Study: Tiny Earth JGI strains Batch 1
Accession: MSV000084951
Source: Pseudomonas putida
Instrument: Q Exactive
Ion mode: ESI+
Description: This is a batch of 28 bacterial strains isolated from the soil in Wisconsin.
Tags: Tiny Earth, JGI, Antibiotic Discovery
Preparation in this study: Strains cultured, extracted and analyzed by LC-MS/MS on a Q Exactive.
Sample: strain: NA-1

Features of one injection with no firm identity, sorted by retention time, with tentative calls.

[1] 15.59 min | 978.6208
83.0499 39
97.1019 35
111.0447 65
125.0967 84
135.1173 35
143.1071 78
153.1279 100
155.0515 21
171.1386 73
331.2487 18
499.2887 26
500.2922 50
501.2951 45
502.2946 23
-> By mass alone: 171.1386 C10H19O2+, 153.1279 C10H17O+, 143.1071 C8H15O2+, 135.1173 C10H15+, 125.0967 C8H13O+, 111.0447 C6H7O2+, 97.1019 C7H13+, 83.0499 C5H7O+.

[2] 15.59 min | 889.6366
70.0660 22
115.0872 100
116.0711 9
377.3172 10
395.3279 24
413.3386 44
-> By mass alone: 116.0711 C5H10NO2+, 115.0872 C5H11N2O+.

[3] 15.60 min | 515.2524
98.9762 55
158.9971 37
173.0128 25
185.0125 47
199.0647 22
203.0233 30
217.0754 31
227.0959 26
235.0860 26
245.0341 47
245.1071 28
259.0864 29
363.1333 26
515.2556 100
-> Not annotated.

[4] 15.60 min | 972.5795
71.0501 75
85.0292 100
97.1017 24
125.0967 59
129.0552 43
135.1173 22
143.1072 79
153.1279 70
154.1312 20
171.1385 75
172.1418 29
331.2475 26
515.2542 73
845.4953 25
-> By mass alone: 171.1385 C10H19O2+, 153.1279 C10H17O+, 143.1072 C8H15O2+, 135.1173 C10H15+, 129.0552 C6H9O3+, 125.0967 C8H13O+, 97.1017 C7H13+, 85.0292 C4H5O2+.

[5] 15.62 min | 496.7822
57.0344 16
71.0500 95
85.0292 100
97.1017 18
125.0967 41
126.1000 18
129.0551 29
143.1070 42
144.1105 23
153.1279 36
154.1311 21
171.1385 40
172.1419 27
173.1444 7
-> By mass alone: 171.1385 C10H19O2+, 153.1279 C10H17O+, 143.1070 C8H15O2+, 129.0551 C6H9O3+, 125.0967 C8H13O+, 97.1017 C7H13+, 85.0292 C4H5O2+.

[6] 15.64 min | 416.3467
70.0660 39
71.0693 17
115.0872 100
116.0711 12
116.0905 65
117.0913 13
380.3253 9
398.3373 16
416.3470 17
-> Neutral losses: H2O to 398.3373. By mass alone: 116.0711 C5H10NO2+, 115.0872 C5H11N2O+.

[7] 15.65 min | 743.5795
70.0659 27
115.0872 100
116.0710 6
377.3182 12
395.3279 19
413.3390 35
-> Ranked ion formulas (unconfirmed): C41H79N2O9+ (71% of fragment height). If C41H79N2O9+: fragments: 413.3390 C23H45N2O4+, 395.3279 C23H43N2O3+, 377.3182 C23H41N2O2+, 116.0710 C5H10NO2+, 115.0872 C5H11N2O+, 70.0659 C4H8N+.

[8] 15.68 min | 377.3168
70.0661 28 C4H8N+
115.0872 100 C5H11N2O+
359.3076 5 C23H39N2O+ loss of H2O
377.3179 18 C23H41N2O2+ precursor
-> Tentative composition C23H41N2O2+. Likely class: Carboxylic acids and derivatives. (p = 0.82)

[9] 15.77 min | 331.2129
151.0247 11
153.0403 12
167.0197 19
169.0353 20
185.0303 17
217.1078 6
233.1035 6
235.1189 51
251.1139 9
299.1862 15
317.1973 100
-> Neutral losses: CH4O to 299.1862. Ranked ion formulas (unconfirmed): C17H31O6+ (65% of fragment height). The first would be C17H30O6 as [M+H]+. If C17H31O6+: fragment formulas: 317.1973 C16H29O6+, 299.1862 C16H27O5+, 235.1189 C10H19O6+, 233.1035 C10H17O6+, 217.1078 C10H17O5+, 153.0403 C4H9O6+, 151.0247 C4H7O6+.

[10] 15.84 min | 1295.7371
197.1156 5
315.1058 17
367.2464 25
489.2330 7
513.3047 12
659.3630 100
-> Ion formula C62H112NaO26+; adduct and structure open. This ion alone may not settle the call. Much of the strong signal is not assigned to this ion.

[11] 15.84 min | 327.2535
69.0709 47 C5H9+
73.0293 11 C3H5O2+
81.0707 20 C6H9+
83.0864 20 C6H11+
93.0706 13 C7H9+
95.0167 20
95.0864 19 C7H11+
97.0655 26 C6H9O+
111.1176 11 C8H15+
121.1019 30 C9H13+
135.1172 39 C10H15+ loss of C9H20O4
139.1122 100 C9H15O+ loss of C10H20O3
153.1279 53 C10H17O+ loss of C9H18O3
157.1230 33 C9H17O2+ loss of C10H18O2
-> Tentative composition C19H35O4+. (p = 0.86)

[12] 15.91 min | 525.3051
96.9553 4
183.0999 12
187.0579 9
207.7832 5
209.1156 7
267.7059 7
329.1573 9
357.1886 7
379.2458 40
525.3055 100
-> Likely formula C26H46O9 ([M+Na]+, ion C26H46NaO9+).

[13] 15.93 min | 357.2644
55.0551 18 C4H7+
67.0551 18 C5H7+
81.0707 44 C6H9+
83.0863 27 C6H11+
95.0863 44 C7H11+
97.1019 58 C7H13+
107.0862 22 C8H11+
109.1018 31 C8H13+
119.0860 17 C9H11+
125.0967 100 C8H13O+
135.1172 22 C10H15+
137.1330 57 C10H17+
143.1072 44 C8H15O2+
161.1330 30 C12H17+ loss of C8H20O5
-> Likely formula C20H36O5 ([M+H]+, ion C20H37O5+). (p = 0.84)

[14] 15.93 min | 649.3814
81.0707 30 C6H9+
83.0499 28 C5H7O+
83.0864 25 C6H11+
85.0292 83 C4H5O2+
97.1020 41 C7H13+
111.0447 33 C6H7O2+
125.0967 91 C8H13O+
129.0553 33 C6H9O3+
137.1330 78 C10H17+
143.1072 100 C8H15O2+
161.1328 40 C12H17+
179.1438 57 C12H19O+
239.0921 24 C12H15O5+
293.1237 24 C12H21O8+
-> Tentative composition C32H57O13+. (p = 0.57)

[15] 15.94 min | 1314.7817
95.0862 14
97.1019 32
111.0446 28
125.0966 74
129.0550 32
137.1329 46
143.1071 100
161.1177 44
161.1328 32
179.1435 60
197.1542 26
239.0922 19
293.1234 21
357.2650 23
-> By mass alone: 161.1328 C12H17+, 161.1177 C8H17O3+, 143.1071 C8H15O2+, 137.1329 C10H17+, 129.0550 C6H9O3+, 125.0966 C8H13O+, 111.0446 C6H7O2+, 97.1019 C7H13+, 95.0862 C7H11+.

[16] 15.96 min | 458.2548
57.0708 1 C4H9+
71.0863 2 C5H11+
89.0605 2
133.0862 1
139.1120 1 C9H15O+
174.0557 2 C10H8NO2+
175.0636 14 C10H9NO2+•
178.0508 2 C9H8NO3+
191.0582 19 C10H9NO3+•
258.0766 1 C14H12NO4+
276.1604 20 C16H22NO3+ loss of C10H14O3
314.1032 2 C17H16NO5+ loss of C9H20O
370.1658 4 C21H24NO5+ loss of C5H12O
458.2552 100 C26H36NO6+ precursor
-> Tentative composition C26H36NO6+. (p = 0.57)

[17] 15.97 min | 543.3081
146.0606 5 C9H8NO+
158.0609 16 C10H8NO+
175.0871 16 C10H11N2O+
184.0765 6 C12H10NO+
212.1654 14 C12H22NO2+
309.1975 5 C20H25N2O+
311.2125 13 C20H27N2O+
337.1924 6 C21H25N2O2+
357.2183 30 C21H29N2O3+ loss of C9H14O4
383.1976 100 C22H27N2O4+ loss of C8H16O3
543.3077 40 C30H43N2O7+ precursor
-> Tentative composition C30H43N2O7+. (p = 0.78)

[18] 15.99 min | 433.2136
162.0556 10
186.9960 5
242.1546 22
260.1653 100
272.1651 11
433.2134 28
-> Ranked ion formulas (unconfirmed): C26H29N2O4+ (72% of fragment height). The first would be C26H28N2O4 as [M+H]+. If C26H29N2O4+: peaks explained: 272.1651 C17H22NO2+, 260.1653 C16H22NO2+, 242.1546 C16H20NO+, 162.0556 C9H8NO2+.

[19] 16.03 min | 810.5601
57.0707 8 C4H9+
71.0864 10 C5H11+
85.1018 9 C6H13+
87.0448 31 C4H7O2+
89.0604 100 C4H9O2+
131.0706 10 C6H11O3+
133.0864 83 C6H13O3+
133.8492 7
147.0806 11 C10H11O+
165.0913 8 C10H13O2+
175.0971 8 C8H15O4+
177.1126 27 C8H17O4+
247.2068 24 C17H27O+
291.2325 37 C19H31O2+
-> [M+NH4]+ of C41H76O14; a weak lead is CCCCCCCCCc1ccc(OCCOCCOCCOCCOCCOCCOCCOCCOCCOCCOCCOCCOCCO)cc1 or something close to it. (p = 0.52).
Structure candidates for C41H76O14 [M+NH4]+, most likely first: 0.23 CCCCCCCCCc1ccc(OCCOCCOCCOCCOCCOCCOCCOCCOCCOCCOCCOCCOCCO)cc1 | 0.05 CCCCCCC(C)(C)c1ccc(OCCOCCOCCOCCOCCOCCOCCOCCOCCOCCOCCOCCOCCO)cc1 | 0.05 CCC(C)CCC(CC)c1ccc(OCCOCCOCCOCCOCCOCCOCCOCCOCCOCCOCCOCCOCCO)cc1 | 0.03 CCCCCC(C)(CC)c1ccc(OCCOCCOCCOCCOCCOCCOCCOCCOCCOCCOCCOCCOCCO)cc1 | 0.64 something else

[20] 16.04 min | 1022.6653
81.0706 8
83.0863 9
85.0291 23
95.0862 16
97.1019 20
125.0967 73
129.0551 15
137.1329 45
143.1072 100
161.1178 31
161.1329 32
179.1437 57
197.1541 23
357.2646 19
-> By mass alone: 161.1329 C12H17+, 161.1178 C8H17O3+, 143.1072 C8H15O2+, 137.1329 C10H17+, 129.0551 C6H9O3+, 125.0967 C8H13O+, 97.1019 C7H13+, 95.0862 C7H11+, 85.0291 C4H5O2+, 83.0863 C6H11+, 81.0706 C6H9+.

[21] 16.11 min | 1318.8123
97.0655 6 C6H9O+
111.0447 16 C6H7O2+
129.0552 21 C6H9O3+
135.1173 32 C10H15+
147.0656 7 C6H11O4+
153.0551 12 C8H9O3+
153.1279 95 C10H17O+
171.1385 100 C10H19O2+
189.1492 22 C10H21O3+
239.0920 9 C12H15O5+
275.1133 8 C12H19O7+
293.1238 16 C12H21O8+
341.2694 16 C20H37O4+
359.2801 30 C20H39O5+
-> Tentative composition C64H120NO26+. (p = 0.58)

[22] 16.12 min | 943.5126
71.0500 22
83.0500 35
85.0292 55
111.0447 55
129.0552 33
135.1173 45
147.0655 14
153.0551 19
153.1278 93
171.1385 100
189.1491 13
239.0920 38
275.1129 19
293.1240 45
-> By mass alone: 171.1385 C10H19O2+, 153.1278 C10H17O+, 153.0551 C8H9O3+, 135.1173 C10H15+, 129.0552 C6H9O3+, 111.0447 C6H7O2+, 85.0292 C4H5O2+, 83.0500 C5H7O+.

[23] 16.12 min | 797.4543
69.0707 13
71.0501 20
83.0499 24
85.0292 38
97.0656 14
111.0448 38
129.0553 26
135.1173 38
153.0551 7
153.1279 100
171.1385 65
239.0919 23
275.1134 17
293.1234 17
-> By mass alone: 171.1385 C10H19O2+, 153.1279 C10H17O+, 153.0551 C8H9O3+, 135.1173 C10H15+, 129.0553 C6H9O3+, 111.0448 C6H7O2+, 97.0656 C6H9O+, 85.0292 C4H5O2+, 83.0499 C5H7O+.

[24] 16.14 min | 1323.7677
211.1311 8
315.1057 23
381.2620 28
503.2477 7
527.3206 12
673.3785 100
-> Ion formula C64H116NaO26+; adduct and structure open. Much of the strong signal is not assigned to this ion.

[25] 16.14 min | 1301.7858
107.0860 7 C8H11+
111.0447 24 C6H7O2+
129.0550 9 C6H9O3+
135.1173 39 C10H15+
153.0550 6 C8H9O3+
153.1279 100 C10H17O+
171.1386 87 C10H19O2+
189.1493 19 C10H21O3+
239.0916 11 C12H15O5+
275.1134 7 C12H19O7+
293.1244 15 C12H21O8+
341.2695 10 C20H37O4+
359.2803 14 C20H39O5+
-> Likely formula C32H58O13 ([2M+H]+, ion C64H117O26+). This ion alone may not settle the call. (p = 0.76)

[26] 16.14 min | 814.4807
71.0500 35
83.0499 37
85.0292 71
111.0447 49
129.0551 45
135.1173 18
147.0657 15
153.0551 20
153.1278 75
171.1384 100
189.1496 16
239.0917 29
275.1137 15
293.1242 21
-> By mass alone: 171.1384 C10H19O2+, 153.1278 C10H17O+, 153.0551 C8H9O3+, 147.0657 C6H11O4+, 135.1173 C10H15+, 129.0551 C6H9O3+, 111.0447 C6H7O2+, 85.0292 C4H5O2+, 83.0499 C5H7O+, 71.0500 C4H7O+.

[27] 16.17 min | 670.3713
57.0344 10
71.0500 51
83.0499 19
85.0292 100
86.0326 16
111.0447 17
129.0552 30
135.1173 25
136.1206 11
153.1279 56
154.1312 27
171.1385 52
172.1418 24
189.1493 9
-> By mass alone: 171.1385 C10H19O2+, 153.1279 C10H17O+, 135.1173 C10H15+, 129.0552 C6H9O3+, 111.0447 C6H7O2+, 85.0292 C4H5O2+, 83.0499 C5H7O+. Ranked ion formulas (unconfirmed): C36H52N3O9+ (60% of fragment height).

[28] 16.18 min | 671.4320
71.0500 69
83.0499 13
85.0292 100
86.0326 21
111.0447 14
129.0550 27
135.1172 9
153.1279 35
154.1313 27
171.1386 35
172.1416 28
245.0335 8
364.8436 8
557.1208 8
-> By mass alone: 171.1386 C10H19O2+, 153.1279 C10H17O+, 135.1172 C10H15+, 129.0550 C6H9O3+, 111.0447 C6H7O2+, 85.0292 C4H5O2+, 83.0499 C5H7O+.

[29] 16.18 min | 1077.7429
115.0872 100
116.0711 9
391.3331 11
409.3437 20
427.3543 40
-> By mass alone: 116.0711 C5H10NO2+, 115.0872 C5H11N2O+.
